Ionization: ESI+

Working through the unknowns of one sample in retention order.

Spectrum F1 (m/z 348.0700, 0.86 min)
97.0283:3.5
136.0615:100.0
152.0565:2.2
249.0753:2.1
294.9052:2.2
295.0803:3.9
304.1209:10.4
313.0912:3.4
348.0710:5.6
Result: Tentatively adenosine 5'-monophosphate, Nc1ncnc2c1ncn2C1OC(COP(=O)(O)O)C(O)C1O or a related isomer (C10H14N5O7P, [M+H]+). Estimated probability 0.63.
Peaks:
- 348.0710 C10H15N5O7P+ precursor
- 136.0615 C5H6N5+
Structure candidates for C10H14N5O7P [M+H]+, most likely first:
- 43% adenosine 5'-monophosphate, Nc1ncnc2c1ncn2C1OC(COP(=O)(O)O)C(O)C1O
- 5% 2'-Adenylic acid, Nc1ncnc2c1ncn2C1OC(CO)C(O)C1OP(=O)(O)O
- 4% 3'-AMP, Nc1ncnc2c1ncn2C1OC(CO)C(OP(=O)(O)O)C1O
- 4% Alpha-adenosine monophosphate, Nc1ncnc2ncn(C3OC(COP(=O)(O)O)C(O)C3O)c12
- 44% something else

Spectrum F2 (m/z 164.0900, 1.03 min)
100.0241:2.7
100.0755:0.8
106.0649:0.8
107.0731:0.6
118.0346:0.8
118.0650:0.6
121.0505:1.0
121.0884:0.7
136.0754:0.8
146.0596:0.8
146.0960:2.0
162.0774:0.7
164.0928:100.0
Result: Small ions: 100.0755 C5H10NO+.

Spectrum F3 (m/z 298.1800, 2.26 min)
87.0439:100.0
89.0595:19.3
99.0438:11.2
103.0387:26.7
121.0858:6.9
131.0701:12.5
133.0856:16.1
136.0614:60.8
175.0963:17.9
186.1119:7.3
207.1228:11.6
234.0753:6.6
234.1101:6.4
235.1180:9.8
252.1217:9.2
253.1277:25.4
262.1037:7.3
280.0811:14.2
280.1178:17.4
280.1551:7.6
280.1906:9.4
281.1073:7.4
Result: Small ions: 136.0614 C5H6N5+, 99.0438 C5H7O2+, 89.0595 C4H9O2+, 87.0439 C4H7O2+. Commonly read as 136.0614 (protonated adenine), 89.0595 (polyethylene glycol unit), though other structures fit.

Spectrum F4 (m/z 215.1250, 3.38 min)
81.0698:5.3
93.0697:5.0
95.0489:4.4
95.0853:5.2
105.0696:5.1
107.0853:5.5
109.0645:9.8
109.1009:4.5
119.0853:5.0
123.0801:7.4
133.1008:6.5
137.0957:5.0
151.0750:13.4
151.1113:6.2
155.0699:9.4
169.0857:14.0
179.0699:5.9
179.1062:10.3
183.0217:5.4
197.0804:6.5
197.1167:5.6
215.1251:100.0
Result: Tentative composition C9H20NaO4+. This ion alone may not settle the call.

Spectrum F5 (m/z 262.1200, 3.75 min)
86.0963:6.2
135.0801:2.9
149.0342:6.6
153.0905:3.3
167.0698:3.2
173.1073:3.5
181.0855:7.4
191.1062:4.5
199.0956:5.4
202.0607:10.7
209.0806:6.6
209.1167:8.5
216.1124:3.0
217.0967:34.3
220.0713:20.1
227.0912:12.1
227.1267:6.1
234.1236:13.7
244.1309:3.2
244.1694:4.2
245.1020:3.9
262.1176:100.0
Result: Small ions: 173.1073 C11H13N2+, 135.0801 C9H11O+, 86.0963 C5H12N+. Commonly read as 86.0963 (leucine or isoleucine immonium), though other structures fit.

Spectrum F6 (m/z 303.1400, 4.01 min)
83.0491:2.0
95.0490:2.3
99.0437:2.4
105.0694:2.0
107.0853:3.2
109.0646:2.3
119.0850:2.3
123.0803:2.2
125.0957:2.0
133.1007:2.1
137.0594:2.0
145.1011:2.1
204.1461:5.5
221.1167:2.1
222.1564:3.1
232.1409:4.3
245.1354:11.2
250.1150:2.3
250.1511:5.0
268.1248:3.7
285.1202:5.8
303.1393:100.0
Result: Small ions: 125.0957 C8H13O+, 123.0803 C8H11O+, 119.0850 C9H11+, 109.0646 C7H9O+, 107.0853 C8H11+, 105.0694 C8H9+, 99.0437 C5H7O2+, 95.0490 C6H7O+, 83.0491 C5H7O+.

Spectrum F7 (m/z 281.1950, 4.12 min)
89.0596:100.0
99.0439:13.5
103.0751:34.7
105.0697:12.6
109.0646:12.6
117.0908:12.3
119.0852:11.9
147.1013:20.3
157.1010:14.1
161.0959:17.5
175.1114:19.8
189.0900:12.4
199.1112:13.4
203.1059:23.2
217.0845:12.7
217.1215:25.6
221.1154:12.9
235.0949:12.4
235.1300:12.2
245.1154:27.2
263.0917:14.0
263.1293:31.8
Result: Tentative composition C13H29O6+. Estimated probability 0.59.
Peaks:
- 147.1013 C7H15O3+
- 119.0852 C9H11+
- 117.0908 C6H13O2+
- 109.0646 C7H9O+
- 105.0697 C8H9+
- 103.0751 C5H11O2+
- 99.0439 C5H7O2+
- 89.0596 C4H9O2+

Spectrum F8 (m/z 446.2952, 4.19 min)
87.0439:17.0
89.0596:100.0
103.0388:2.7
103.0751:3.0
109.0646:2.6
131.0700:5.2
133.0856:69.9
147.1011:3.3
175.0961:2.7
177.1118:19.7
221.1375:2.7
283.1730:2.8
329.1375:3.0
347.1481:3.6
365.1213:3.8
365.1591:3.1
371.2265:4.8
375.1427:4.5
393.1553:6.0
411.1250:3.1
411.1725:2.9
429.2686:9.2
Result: C19H44NO10+; most likely C19H40O10 as [M+NH4]+. No structure assigned. Class: Organooxygen compounds. Estimated probability 0.82.
Peaks:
- 429.2686 C19H41O10+ (loss of NH3)
- 371.2265 C16H35O9+ (loss of C3H9NO)
- 177.1118 C8H17O4+
- 131.0700 C6H11O3+
- 89.0596 C4H9O2+
- 87.0439 C4H7O2+
Structure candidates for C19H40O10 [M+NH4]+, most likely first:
- 46% nonaethylene glycol monomethyl ether, COCCOCCOCCOCCOCCOCCOCCOCCOCCO
- 54% something else

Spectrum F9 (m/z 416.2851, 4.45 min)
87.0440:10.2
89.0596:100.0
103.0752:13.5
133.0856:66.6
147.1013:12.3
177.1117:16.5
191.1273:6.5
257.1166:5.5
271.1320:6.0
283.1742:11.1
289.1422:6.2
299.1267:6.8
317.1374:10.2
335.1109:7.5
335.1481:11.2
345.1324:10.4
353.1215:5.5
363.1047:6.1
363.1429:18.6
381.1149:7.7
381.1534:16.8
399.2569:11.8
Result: Tentative composition C18H42NO9+. Estimated probability 0.69.
Peaks:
- 399.2569 C18H39O9+ (loss of NH3)
- 283.1742 C12H27O7+
- 191.1273 C9H19O4+
- 177.1117 C8H17O4+
- 147.1013 C7H15O3+
- 103.0752 C5H11O2+
- 89.0596 C4H9O2+
- 87.0440 C4H7O2+
Structure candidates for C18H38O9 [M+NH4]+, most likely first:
- 4% OCCOCCOCCOCCCOCCCOCCOCCOCCO
- 3% OCCOCCOCCOCCCCOCCOCCOCCOCCO
- 3% 3,6,9,12,15,18,21,24-octaoxahexacosan-1-ol, CCOCCOCCOCCOCCOCCOCCOCCOCCO
- 90% something else

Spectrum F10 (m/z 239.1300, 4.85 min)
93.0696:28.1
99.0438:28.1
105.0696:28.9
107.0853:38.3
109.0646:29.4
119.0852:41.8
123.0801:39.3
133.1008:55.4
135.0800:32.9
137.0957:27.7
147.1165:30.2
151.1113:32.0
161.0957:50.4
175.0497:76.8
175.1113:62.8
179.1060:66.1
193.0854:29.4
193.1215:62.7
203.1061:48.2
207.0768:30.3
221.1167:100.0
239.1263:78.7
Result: Tentative composition C13H19O4+. Estimated probability 0.90.
Peaks:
- 239.1263 C13H19O4+ precursor
- 221.1167 C13H17O3+ (loss of H2O)
- 203.1061 C13H15O2+ (loss of 2 H2O)
- 193.1215 C12H17O2+ (loss of CH2O2)
- 193.0854 C11H13O3+ (loss of C2H6O)
- 179.1060 C11H15O2+ (loss of C2H4O2)
- 175.1113 C12H15O+ (loss of CH2O2 + H2O)
- 161.0957 C11H13O+ (loss of C2H6O3)
- 151.1113 C10H15O+ (loss of C3H4O3)
- 147.1165 C11H15+ (loss of C2H4O4)
- 137.0957 C9H13O+
- 135.0800 C9H11O+
- 123.0801 C8H11O+
- 119.0852 C9H11+
- 109.0646 C7H9O+
- 107.0853 C8H11+
- 105.0696 C8H9+
- 99.0438 C5H7O2+
- 93.0696 C7H9+

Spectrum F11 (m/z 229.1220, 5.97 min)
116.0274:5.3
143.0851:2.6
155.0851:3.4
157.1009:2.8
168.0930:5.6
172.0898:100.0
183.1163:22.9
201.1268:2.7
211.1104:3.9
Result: Composition C15H17O2+; not identified further.

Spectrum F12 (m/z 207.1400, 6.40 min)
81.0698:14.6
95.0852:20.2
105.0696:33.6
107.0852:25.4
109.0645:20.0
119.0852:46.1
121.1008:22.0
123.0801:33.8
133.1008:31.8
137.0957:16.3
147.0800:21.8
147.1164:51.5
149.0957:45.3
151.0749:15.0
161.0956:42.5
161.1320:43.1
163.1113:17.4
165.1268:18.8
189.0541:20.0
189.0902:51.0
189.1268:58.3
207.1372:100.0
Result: No confident match or formula.

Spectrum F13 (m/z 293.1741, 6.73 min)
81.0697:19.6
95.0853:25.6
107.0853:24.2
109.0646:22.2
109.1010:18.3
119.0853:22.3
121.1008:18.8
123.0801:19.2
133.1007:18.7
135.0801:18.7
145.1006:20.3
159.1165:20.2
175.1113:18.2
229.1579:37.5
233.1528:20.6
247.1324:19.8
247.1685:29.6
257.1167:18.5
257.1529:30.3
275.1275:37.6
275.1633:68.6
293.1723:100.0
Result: Precursor loses H2O to 275.1633, 2 H2O to 257.1529, CH2O2 to 247.1685, CH2O2 + H2O to 229.1579. Small ions: 135.0801 C9H11O+, 123.0801 C8H11O+, 119.0853 C9H11+, 109.1010 C8H13+, 109.0646 C7H9O+, 107.0853 C8H11+, 95.0853 C7H11+, 81.0697 C6H9+.

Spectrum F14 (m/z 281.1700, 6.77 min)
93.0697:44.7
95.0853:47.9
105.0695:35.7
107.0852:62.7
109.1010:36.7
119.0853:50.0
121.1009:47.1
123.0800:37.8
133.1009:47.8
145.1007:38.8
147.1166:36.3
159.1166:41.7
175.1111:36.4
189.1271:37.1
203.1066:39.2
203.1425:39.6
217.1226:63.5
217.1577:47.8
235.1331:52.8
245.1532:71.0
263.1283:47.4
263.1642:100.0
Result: Small ions: 109.1010 C8H13+.

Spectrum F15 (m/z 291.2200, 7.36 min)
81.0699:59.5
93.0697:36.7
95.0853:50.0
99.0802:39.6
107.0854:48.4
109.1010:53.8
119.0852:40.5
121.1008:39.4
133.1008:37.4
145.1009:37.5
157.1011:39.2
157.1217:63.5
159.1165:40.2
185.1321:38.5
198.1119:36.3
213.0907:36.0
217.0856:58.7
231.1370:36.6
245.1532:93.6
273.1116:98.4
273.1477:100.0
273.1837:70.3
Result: Small ions: 99.0802 C6H11O+, 81.0699 C6H9+.

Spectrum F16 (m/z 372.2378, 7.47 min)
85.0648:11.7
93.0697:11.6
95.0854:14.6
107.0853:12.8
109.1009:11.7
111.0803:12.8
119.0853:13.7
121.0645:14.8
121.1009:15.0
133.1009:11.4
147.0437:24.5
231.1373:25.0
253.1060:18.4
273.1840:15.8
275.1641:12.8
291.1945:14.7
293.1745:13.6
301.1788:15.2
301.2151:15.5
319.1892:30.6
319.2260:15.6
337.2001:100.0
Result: Tentative composition C19H34NO6+. This ion alone may not settle the call. Estimated probability 0.70.
Peaks:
- 337.2001 C19H29O5+ (loss of H2O + NH3)
- 319.1892 C19H27O4+ (loss of 2 H2O + NH3)
- 301.1788 C19H25O3+ (loss of H9NO3)
- 293.1745 C17H25O4+ (loss of C2H9NO2)
- 291.1945 C18H27O3+ (loss of CH7NO3)
- 275.1641 C17H23O3+ (loss of C2H11NO3)
- 273.1840 C18H25O2+ (loss of CH9NO4)
- 147.0437 C9H7O2+
- 121.0645 C8H9O+
- 119.0853 C9H11+
- 111.0803 C7H11O+
- 109.1009 C8H13+
- 107.0853 C8H11+
- 95.0854 C7H11+
- 93.0697 C7H9+
- 85.0648 C5H9O+

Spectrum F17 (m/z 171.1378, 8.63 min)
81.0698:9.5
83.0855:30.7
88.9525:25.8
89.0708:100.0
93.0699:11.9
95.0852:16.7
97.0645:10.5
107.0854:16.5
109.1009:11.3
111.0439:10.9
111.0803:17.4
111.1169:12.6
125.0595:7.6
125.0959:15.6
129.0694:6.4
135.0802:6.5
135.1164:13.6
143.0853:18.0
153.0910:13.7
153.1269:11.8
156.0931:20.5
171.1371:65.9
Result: C10H19O2+; most likely C10H18O2 as [M+H]+. No structure assigned.

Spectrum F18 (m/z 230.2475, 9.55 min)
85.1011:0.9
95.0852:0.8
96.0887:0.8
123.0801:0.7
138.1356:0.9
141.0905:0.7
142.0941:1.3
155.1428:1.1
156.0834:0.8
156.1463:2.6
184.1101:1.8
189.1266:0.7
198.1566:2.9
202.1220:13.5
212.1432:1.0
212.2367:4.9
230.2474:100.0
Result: Tentative composition C14H32NO+.

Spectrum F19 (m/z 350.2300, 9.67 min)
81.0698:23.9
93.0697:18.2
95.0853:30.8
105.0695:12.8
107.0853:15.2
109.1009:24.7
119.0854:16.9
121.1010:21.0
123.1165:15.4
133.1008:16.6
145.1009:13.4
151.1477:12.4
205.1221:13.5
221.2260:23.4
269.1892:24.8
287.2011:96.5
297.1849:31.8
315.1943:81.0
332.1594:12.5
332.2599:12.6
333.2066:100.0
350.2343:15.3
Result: Small ions: 151.1477 C11H19+, 123.1165 C9H15+, 119.0854 C9H11+, 109.1009 C8H13+, 107.0853 C8H11+, 105.0695 C8H9+, 95.0853 C7H11+, 93.0697 C7H9+, 81.0698 C6H9+.

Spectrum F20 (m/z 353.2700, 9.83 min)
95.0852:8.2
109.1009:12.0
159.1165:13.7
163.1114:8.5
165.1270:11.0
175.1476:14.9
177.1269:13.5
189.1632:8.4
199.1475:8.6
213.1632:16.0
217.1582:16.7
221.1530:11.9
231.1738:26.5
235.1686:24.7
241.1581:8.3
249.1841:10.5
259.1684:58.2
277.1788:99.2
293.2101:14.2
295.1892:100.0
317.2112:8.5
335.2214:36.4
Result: Small ions: 165.1270 C11H17O+, 163.1114 C11H15O+, 109.1009 C8H13+, 95.0852 C7H11+.

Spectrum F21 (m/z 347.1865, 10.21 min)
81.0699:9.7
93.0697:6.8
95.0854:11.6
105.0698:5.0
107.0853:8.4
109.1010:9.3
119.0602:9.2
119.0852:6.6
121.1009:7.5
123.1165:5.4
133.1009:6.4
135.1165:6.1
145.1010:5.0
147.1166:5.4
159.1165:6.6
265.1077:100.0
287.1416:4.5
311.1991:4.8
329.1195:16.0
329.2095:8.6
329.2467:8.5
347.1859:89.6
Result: Small ions: 147.1166 C11H15+, 135.1165 C10H15+, 123.1165 C9H15+, 119.0852 C9H11+, 119.0602 C7H7N2+, 109.1010 C8H13+, 107.0853 C8H11+, 95.0854 C7H11+, 93.0697 C7H9+, 81.0699 C6H9+. Ranked ion formulas (unconfirmed): C21H23N4O+ (81% of fragment height).

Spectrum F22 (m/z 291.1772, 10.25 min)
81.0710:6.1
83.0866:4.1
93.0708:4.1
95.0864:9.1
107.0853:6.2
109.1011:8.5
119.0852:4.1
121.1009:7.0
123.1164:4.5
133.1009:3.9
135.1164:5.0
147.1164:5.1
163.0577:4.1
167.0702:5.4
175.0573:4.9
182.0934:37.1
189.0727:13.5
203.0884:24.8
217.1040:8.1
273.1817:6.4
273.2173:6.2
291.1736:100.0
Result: Small ions: 147.1164 C11H15+, 135.1164 C10H15+, 123.1164 C9H15+, 119.0852 C9H11+, 109.1011 C8H13+, 107.0853 C8H11+.
